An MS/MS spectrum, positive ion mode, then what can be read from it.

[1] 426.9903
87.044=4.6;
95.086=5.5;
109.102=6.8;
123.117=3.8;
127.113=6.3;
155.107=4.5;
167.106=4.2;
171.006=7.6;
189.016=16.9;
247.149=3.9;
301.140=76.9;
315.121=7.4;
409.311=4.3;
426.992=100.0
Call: Low-mass fragments fit 123.117 C9H15+, 95.086 C7H11+, 87.044 C4H7O2+. It comes off at 630 s.

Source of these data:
Source given for the study: environmental samples
Acquired on: LTQ Orbitrap Elite
Material: sea spray aerosol on filter
Data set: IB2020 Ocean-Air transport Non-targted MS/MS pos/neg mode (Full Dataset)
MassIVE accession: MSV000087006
